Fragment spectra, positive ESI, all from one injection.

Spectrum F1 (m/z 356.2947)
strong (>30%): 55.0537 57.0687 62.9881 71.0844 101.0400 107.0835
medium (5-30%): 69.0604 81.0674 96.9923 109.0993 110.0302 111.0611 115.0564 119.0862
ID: By mass alone: 71.0844 C5H11+, 57.0687 C4H9+, 55.0537 C4H7+. It comes off at 2173 s.

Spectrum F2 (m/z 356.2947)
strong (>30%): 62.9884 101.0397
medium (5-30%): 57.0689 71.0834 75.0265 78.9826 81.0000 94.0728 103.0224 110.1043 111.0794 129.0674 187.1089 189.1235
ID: By mass alone: 57.0689 C4H9+. It comes off at 2176 s.

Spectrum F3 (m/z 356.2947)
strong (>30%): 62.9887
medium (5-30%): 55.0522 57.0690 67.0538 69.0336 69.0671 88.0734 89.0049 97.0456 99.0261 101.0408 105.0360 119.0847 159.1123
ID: By mass alone: 119.0847 C9H11+, 69.0336 C4H5O+, 67.0538 C5H7+, 57.0690 C4H9+. Formula candidates: C21H42NOS+, score 0.35. It comes off at 2151 s.

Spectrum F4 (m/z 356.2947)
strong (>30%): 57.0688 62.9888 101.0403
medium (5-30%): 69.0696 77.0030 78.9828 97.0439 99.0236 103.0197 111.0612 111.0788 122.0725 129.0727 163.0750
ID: By mass alone: 69.0696 C5H9+, 57.0688 C4H9+. Formula candidates: C21H42NOS+, score 0.43. It comes off at 2165 s.

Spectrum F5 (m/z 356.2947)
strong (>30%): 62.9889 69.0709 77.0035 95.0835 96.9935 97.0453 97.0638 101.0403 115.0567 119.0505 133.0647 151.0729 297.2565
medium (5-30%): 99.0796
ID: Unknown. It comes off at 2187 s.

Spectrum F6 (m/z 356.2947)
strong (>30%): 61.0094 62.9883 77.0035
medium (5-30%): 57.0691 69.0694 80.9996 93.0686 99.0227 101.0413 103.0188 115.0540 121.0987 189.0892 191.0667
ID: By mass alone: 115.0540 C9H7+, 93.0686 C7H9+, 69.0694 C5H9+, 57.0691 C4H9+. It comes off at 2140 s.

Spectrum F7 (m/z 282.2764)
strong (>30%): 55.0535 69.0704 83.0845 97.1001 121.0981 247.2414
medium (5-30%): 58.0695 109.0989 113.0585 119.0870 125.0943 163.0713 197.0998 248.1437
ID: The ion is C18H36NO+. It comes off at 2202 s.

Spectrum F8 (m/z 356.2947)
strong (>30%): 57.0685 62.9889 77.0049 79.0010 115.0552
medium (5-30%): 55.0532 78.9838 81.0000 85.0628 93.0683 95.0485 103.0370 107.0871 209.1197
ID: By mass alone: 103.0370 C4H7O3+, 93.0683 C7H9+, 57.0685 C4H9+, 55.0532 C4H7+. It comes off at 2184 s.

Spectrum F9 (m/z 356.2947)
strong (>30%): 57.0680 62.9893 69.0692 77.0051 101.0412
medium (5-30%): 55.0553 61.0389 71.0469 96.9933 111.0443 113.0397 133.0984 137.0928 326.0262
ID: By mass alone: 69.0692 C5H9+. Formula candidates: C21H42NOS+, score 0.12. It comes off at 2144 s.

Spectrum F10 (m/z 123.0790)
strong (>30%): 55.0532 [C4H7+ (C4H4O lost)] 65.0366 67.0527 [C5H7+ (C3H4O lost)] 80.0485
medium (5-30%): 80.0880
weak (<5%): 65.0817 65.0912 80.1097 94.0351
ID: Tentative composition C8H11O+. It comes off at 2192 s.

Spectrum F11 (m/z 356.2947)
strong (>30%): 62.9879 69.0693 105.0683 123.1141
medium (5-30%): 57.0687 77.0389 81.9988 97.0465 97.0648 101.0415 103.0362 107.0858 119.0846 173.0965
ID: By mass alone: 119.0846 C9H11+, 105.0683 C8H9+, 97.0648 C6H9O+, 77.0389 C6H5+, 69.0693 C5H9+, 57.0687 C4H9+. It comes off at 2188 s.

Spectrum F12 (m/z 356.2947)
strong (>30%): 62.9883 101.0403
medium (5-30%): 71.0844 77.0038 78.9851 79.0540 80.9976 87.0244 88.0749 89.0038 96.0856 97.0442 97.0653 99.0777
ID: By mass alone: 88.0749 C4H10NO+, 79.0540 C6H7+, 71.0844 C5H11+. Formula candidates: C21H42NOS+, score 0.32. It comes off at 2180 s.

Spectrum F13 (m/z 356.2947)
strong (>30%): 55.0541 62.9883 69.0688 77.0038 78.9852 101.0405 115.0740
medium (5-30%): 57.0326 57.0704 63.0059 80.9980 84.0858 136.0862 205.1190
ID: By mass alone: 69.0688 C5H9+, 57.0704 C4H9+, 57.0326 C3H5O+, 55.0541 C4H7+. It comes off at 2147 s.

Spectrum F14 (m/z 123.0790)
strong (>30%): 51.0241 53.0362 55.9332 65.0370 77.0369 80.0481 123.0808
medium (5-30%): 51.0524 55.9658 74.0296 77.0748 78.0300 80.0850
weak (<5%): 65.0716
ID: Tentative composition C8H11O+. This scan alone may not settle the call. It comes off at 2158 s.

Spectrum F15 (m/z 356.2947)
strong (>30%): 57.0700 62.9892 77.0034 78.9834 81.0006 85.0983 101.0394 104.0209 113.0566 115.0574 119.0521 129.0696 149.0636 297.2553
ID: By mass alone: 129.0696 C10H9+, 57.0700 C4H9+. Formula candidates: C21H42NOS+, score 0.28. It comes off at 2154 s.

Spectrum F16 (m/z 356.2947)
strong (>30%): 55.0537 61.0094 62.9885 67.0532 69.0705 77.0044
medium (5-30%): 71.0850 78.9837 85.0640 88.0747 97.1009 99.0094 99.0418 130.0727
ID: By mass alone: 97.1009 C7H13+, 88.0747 C4H10NO+, 71.0850 C5H11+, 67.0532 C5H7+, 55.0537 C4H7+. It comes off at 2137 s.

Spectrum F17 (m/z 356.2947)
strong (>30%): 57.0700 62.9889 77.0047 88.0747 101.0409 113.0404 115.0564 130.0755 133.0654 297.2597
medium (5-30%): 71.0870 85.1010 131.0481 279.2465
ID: Formula candidates: C21H42NOS+, score 0.66. Top candidate: [M+H]+ of C21H41NOS. Assuming C21H42NOS+: main product ions: 297.2597 C19H37S+, 115.0564 C6H11S+, 113.0404 C6H9S+, 101.0409 C5H9S+, 88.0747 C4H10NO+, 85.1010 C6H13+, 77.0047 C2H5OS+, 62.9889 CH3OS+, 57.0700 C4H9+. It comes off at 2143 s.

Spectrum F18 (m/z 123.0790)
strong (>30%): 55.0543 [C4H7+ (C4H4O lost)] 81.0689 [C6H9+ (C2H2O lost)] 123.0790 [C8H11O+ precursor]
medium (5-30%): 54.9067 77.0356 79.0522 80.0627 93.0693 [C7H9+ (CH2O lost)] 107.0461 108.0553 [C7H8O+•]
weak (<5%): 55.0852 79.9698 80.0973 93.1104
ID: Tentative composition C8H11O+. It comes off at 2158 s.
Ranked candidates for C8H10O [M+H]+: 3-ethenyl-2-methylcyclopent-2-en-1-one, C=CC1=C(C)C(=O)CC1 (0.04); bicyclo[4.2.0]oct-3-en-7-one, O=C1CC2CC=CCC12 (0.04); 4-methylbicyclo[3.2.0]hept-3-en-6-one, CC1=CCC2CC(=O)C12 (0.04); other (0.88)

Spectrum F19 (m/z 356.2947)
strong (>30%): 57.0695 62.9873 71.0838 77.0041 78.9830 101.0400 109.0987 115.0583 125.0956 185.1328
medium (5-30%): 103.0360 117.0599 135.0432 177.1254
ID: By mass alone: 125.0956 C8H13O+, 57.0695 C4H9+. It comes off at 2147 s.

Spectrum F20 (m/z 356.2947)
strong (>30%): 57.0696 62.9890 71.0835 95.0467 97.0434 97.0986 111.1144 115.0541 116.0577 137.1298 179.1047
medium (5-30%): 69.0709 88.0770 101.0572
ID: By mass alone: 115.0541 C9H7+, 57.0696 C4H9+. It comes off at 2180 s.

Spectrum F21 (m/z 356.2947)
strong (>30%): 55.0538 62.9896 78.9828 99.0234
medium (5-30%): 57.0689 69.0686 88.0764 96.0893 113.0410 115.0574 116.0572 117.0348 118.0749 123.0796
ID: By mass alone: 69.0686 C5H9+, 57.0689 C4H9+, 55.0538 C4H7+. It comes off at 2162 s.

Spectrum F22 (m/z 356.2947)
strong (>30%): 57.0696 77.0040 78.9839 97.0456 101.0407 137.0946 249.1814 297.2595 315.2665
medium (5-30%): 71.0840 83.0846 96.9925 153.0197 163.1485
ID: By mass alone: 83.0846 C6H11+, 71.0840 C5H11+, 57.0696 C4H9+. It comes off at 2165 s.

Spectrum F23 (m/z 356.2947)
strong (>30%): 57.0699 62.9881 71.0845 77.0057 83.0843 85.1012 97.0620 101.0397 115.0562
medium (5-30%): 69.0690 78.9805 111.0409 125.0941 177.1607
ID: By mass alone: 85.1012 C6H13+, 83.0843 C6H11+, 71.0845 C5H11+, 69.0690 C5H9+, 57.0699 C4H9+. Formula candidates: C21H42NOS+, score 0.17. It comes off at 2150 s.

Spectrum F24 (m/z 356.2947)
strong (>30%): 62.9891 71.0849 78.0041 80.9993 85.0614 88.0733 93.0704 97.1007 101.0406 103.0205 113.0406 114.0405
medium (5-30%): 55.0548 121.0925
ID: By mass alone: 97.1007 C7H13+, 71.0849 C5H11+, 55.0548 C4H7+. Formula candidates: C21H42NOS+, score 0.37. It comes off at 2154 s.

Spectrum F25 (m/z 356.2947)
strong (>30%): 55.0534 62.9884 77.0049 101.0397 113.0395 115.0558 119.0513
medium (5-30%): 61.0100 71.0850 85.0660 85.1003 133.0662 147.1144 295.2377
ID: By mass alone: 85.1003 C6H13+, 71.0850 C5H11+, 55.0534 C4H7+. It comes off at 2161 s.

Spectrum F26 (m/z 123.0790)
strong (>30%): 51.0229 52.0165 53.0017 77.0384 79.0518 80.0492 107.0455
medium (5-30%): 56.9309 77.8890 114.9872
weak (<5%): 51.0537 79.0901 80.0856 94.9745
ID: The ion is C8H11O+. This scan alone may not settle the call. Some main peaks are unassigned, so the spectrum may be mixed. It comes off at 2169 s.

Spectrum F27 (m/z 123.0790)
strong (>30%): 51.0216 [C4H3+ (C4H8O lost)] 54.0431 77.0371 [C6H5+ (C2H6O lost)] 79.0536 [C6H7+ (C2H4O lost)] 95.0598
medium (5-30%): 53.0824 53.9794 73.9196 79.0816 95.0990
weak (<5%): 77.0748 79.0926 82.9689
ID: Likely formula C8H10O ([M+H]+, ion C8H11O+). It comes off at 2206 s.
Ranked candidates for C8H10O [M+H]+: 2-Phenylethanol, OCCc1ccccc1 (0.15); 2-Ethylphenol, CCc1ccccc1O (0.08); other (0.77)

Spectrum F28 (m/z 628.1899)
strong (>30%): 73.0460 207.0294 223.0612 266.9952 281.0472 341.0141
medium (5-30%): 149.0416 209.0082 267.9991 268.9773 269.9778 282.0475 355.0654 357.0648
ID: Likely siloxane background ion. It comes off at 2210 s.

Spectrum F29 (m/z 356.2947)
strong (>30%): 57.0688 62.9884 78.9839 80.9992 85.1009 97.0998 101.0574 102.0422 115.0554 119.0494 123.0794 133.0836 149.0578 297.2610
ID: By mass alone: 97.0998 C7H13+, 85.1009 C6H13+, 57.0688 C4H9+. It comes off at 2176 s.

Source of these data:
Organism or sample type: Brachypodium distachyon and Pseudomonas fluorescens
MS platform: 6520 Quadrupole Time-of-Flight LC/MS
Strain: Bd21 and SBW25
Material: plant growth solution
Project: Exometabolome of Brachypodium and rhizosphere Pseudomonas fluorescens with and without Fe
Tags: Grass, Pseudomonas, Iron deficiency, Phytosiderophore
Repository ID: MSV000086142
